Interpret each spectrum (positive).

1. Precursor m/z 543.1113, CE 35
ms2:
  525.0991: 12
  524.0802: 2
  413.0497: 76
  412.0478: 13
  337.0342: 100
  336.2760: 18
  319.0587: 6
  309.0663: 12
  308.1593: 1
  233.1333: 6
Formula candidates: C22H27N2O10S2+, score 0.11. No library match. tR 1535 s.

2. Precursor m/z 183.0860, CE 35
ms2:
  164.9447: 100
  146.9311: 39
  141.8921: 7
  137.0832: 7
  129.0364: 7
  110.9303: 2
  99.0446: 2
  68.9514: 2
Ion formula probably C6H15O6+. Much of the strong signal is not assigned to this ion. The spectrum may be mixed. tR 1525 s.

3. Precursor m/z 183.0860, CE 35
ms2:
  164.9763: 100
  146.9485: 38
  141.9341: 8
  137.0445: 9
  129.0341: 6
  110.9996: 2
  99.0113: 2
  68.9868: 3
Ion formula probably C6H15O6+. Much of the strong signal is not assigned to this ion. tR 1523 s.

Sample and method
Listed for the study as a whole: Petroselinum crispum, blank sample
MS platform: LTQ-FT (Thermo Fisher Scientific)
Sample metadata: cultivar: Paramount; tissue: shoot; organism: Petroselinum crispum
Project: LC-MS analysis of parsley
Repository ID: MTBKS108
